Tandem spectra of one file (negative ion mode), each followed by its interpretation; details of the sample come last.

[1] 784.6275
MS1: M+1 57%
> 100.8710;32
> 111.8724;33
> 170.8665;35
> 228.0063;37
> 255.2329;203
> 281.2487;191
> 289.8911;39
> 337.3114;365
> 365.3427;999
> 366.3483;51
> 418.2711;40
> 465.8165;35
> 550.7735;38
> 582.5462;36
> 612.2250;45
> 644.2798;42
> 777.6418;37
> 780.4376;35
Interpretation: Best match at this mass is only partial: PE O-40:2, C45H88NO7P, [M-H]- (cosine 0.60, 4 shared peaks). Observed at 26.1 min. Collision energy 30.

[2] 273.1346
> 57.0343;218 <C3H5O->
> 57.0370;34
> 59.0137;919 <C2H3O2->
> 69.9000;123
> 71.0139;45 <C3H3O2->
> 85.0300;66 <C4H5O2- (loss of C9H16O4)>
> 87.0094;544 <C3H3O3- (loss of C10H18O3)>
> 89.0252;30
> 95.0511;35
> 97.0670;112
> 99.0462;59 <C5H7O2- (loss of C8H14O4)>
> 108.8790;30
> 111.0826;110 <C7H11O- (loss of C6H10O5)>
> 113.0620;118
> 125.0618;43 <C7H9O2- (loss of C6H12O4)>
> 125.0981;45 <C8H13O- (loss of C5H8O5)>
> 127.0412;99 <C6H7O3- (loss of C7H14O3)>
> 143.0723;109 <C7H11O3- (loss of C6H10O3)>
> 151.0770;30
> 151.1895;35
> 155.0724;37
> 169.0089;465
> 169.0878;247 <C9H13O3- (loss of C4H8O3)>
> 180.9904;43
> 187.0984;41 <C9H15O4- (loss of C4H6O2)>
> 189.0153;62
> 192.9922;31
> 204.9736;59
> 208.9847;43
> 212.9987;53
> 213.0774;999 <C10H13O5- (loss of C3H8O)>
> 226.9979;54
> 228.9904;35
> 232.9841;91
> 252.9907;37
> 273.1345;545 <precursor>
Interpretation: Tentative composition C13H21O6-. This spectrum alone may not be enough to confirm it. (p = 0.81) The spectrum may be mixed. Observed at 26.1 min. Collision energy 30.

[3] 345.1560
> 57.0344;127 <C3H5O->
> 59.0135;84 <C2H3O2->
> 60.0424;62
> 65.0502;65
> 68.9911;64
> 87.0093;999 <C3H3O3->
> 87.0834;66
> 89.0252;64 <C3H5O3->
> 99.9268;64
> 112.9866;97
> 113.0617;131 <C6H9O2->
> 115.9218;76
> 127.0409;84 <C6H7O3->
> 202.2598;73
> 255.1236;75 <C13H19O5- (loss of C3H6O3)>
> 280.9831;982
> 324.1877;68
> 327.1448;72 <C16H23O7- (loss of H2O)>
> 345.1559;489 <precursor>
Interpretation: Tentative composition C16H25O8-. This spectrum alone may not be enough to confirm it. (p = 0.67) The spectrum may be mixed. Observed at 26.1 min. Collision energy 30.

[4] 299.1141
> 57.0343;131 <C3H5O->
> 59.0137;279 <C2H3O2->
> 69.0342;999 <C4H5O->
> 87.0095;632 <C3H3O3->
> 94.9441;99
> 97.0668;131 <C6H9O->
> 99.0458;159 <C5H7O2->
> 113.0620;152
> 139.0776;119 <C8H11O2- (loss of C6H8O5)>
> 143.0723;144 <C7H11O3- (loss of C7H8O4)>
> 180.0062;105
> 183.0665;127 <C9H11O4- (loss of C5H8O3)>
> 187.9421;223
> 214.9941;211
> 231.0880;202 <C10H15O6- (loss of C4H4O)>
> 239.0417;149
> 253.2554;109
> 281.1751;119
> 281.2122;162
> 299.1139;169 <precursor>
Interpretation: Tentative composition C14H19O7-. (p = 0.74) The spectrum may be mixed. Observed at 26.2 min. Collision energy 30.

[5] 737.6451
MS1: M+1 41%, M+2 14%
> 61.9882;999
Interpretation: Formula candidates: C44H85N2O6-, score 0.11. Observed at 26.2 min. Collision energy 30.

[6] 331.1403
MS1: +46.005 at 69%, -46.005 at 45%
> 57.0344;398 <C3H5O->
> 59.0136;889 <C2H3O2->
> 87.0094;999 <C3H3O3->
> 95.9301;207
> 99.0463;216
> 149.0910;203
> 166.1335;231
> 180.9133;222
> 182.9874;204
> 184.9965;204
> 290.9875;346
> 314.7565;280
Interpretation: Tentative composition C15H23O8-. (p = 0.74). Observed at 26.3 min. Collision energy 30.

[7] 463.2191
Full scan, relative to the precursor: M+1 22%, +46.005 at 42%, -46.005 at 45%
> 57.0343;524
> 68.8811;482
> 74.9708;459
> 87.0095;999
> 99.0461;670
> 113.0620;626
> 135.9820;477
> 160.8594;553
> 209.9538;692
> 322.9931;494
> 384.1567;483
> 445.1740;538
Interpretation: Tentative composition C21H35O11-. Much of the strong signal is not assigned to this ion. Observed at 26.3 min. Collision energy 30.

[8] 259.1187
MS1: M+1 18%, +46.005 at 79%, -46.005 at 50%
> 54.0539;26
> 57.0343;139 <C3H5O->
> 59.0137;717 <C2H3O2->
> 61.9883;26
> 62.9887;35
> 66.9866;24
> 73.0297;51 <C3H5O2- (loss of C9H14O4)>
> 85.0301;35
> 85.9895;23
> 87.0094;999 <C3H3O3- (loss of C9H16O3)>
> 87.0459;25
> 97.0669;107 <C6H9O- (loss of C6H10O5)>
> 99.0462;179 <C5H7O2- (loss of C7H12O4)>
> 102.9498;63
> 111.0074;29
> 111.0462;27
> 111.0825;138 <C7H11O- (loss of C5H8O5)>
> 112.9864;23
> 113.0618;46 <C6H9O2- (loss of C6H10O4)>
> 118.9040;28
> 119.0019;29
> 127.0409;43 <C6H7O3- (loss of C6H12O3)>
> 137.0981;25
> 139.9897;26
> 143.0718;42 <C7H11O3- (loss of C5H8O3)>
> 145.0512;30
> 146.9396;374
> 151.1745;28
> 154.9936;340
> 174.9995;568
> 195.0057;32
> 198.9832;37
> 223.1360;24
> 238.9942;30
> 259.1187;569 <precursor>
Interpretation: Tentative composition C12H19O6-. (p = 0.82). Observed at 26.4 min. Collision energy 30.

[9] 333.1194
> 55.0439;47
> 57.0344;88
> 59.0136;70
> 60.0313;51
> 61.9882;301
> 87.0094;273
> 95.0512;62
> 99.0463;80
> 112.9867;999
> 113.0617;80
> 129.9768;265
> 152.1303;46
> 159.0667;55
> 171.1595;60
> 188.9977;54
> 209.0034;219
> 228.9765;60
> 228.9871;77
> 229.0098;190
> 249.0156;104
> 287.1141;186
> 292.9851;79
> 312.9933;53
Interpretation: Ion formula C14H21O9-; adduct and structure open. This ion alone may not settle the call. The spectrum may be mixed. Observed at 26.8 min. Collision energy 30.

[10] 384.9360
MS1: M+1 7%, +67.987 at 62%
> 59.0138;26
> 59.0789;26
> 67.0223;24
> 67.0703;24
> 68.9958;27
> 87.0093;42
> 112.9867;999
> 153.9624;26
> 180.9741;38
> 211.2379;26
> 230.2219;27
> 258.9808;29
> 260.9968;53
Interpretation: Likely salt cluster ion: C6O6F9Na2-. (p = 0.96). Observed at 26.8 min. Collision energy 30.

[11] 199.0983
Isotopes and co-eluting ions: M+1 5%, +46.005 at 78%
> 57.0344;61 <C3H5O- (loss of C7H10O3)>
> 59.0136;79 <C2H3O2- (loss of C8H12O2)>
> 73.0296;35
> 83.0507;31
> 85.0301;30
> 99.0099;21
> 111.0826;88 <C7H11O- (loss of C3H4O3)>
> 131.0359;34
> 137.0618;26
> 137.0980;122 <C9H13O- (loss of CH2O3)>
> 155.0723;71 <C8H11O3- (loss of C2H4O)>
> 155.1087;999 <C9H15O2- (loss of CO2)>
> 156.1120;83
> 158.1196;25
> 178.9937;62
> 181.0881;36
> 199.0982;342 <precursor>
Interpretation: Tentative composition C10H15O4-. This spectrum alone may not be enough to confirm it. (p = 0.57). Observed at 26.9 min. Collision energy 30.
Ranked candidates for C10H16O4 [M-H]-: 2-hydroxy-6-oxo-3-prop-1-en-2-ylheptanoic acid, C=C(C)C(CCC(C)=O)C(O)C(=O)O, p=0.10; none of these, p=0.90

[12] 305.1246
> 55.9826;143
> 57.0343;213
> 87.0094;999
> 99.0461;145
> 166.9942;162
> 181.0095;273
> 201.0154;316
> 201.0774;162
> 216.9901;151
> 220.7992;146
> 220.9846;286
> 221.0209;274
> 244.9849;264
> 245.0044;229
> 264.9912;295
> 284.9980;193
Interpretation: Fragments with one fitting formula: 87.0094 C3H3O3-, 57.0343 C3H5O-. The spectrum may be mixed. Observed at 27.1 min. Collision energy 30.

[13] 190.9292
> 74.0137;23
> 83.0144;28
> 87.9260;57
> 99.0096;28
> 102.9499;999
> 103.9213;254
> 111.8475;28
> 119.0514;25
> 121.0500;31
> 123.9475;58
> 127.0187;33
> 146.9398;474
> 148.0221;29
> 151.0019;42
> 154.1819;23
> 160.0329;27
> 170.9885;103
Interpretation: Reads as inorganic or metal-containing ion. (p = 0.80) The spectrum may be mixed. Observed at 28.5 min. Collision energy 30.

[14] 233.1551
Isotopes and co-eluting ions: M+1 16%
> 83.0507;18 <C5H7O- (loss of C10H14O)>
> 116.9218;8
> 233.1550;999 <precursor>
Interpretation: Ion formula C15H21O2-; adduct and structure open. A better scan would help confirm this. (p = 0.96). Observed at 28.6 min. Collision energy 30.

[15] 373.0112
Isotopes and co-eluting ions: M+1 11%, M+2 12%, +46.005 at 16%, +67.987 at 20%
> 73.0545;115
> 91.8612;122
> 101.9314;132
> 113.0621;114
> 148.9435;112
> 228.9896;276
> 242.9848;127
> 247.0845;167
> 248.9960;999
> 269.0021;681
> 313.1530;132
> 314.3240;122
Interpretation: Reads as metal adduct ion. (p = 0.55). Observed at 28.7 min. Collision energy 30.

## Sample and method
Source: Homo sapiens
Mass spectrometer: Thermo Q Exactive Orbitrap
Extract: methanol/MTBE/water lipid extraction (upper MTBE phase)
Material: pancreatic cancer cells
Strain: MiaPaCa-2
Run details: chromatography: Reversed phase; Cadenza CD-C18 HPLC column (3.0 μm) 2.0 mm i.d. x 150 mm length (Imtakt, CD025)
Title: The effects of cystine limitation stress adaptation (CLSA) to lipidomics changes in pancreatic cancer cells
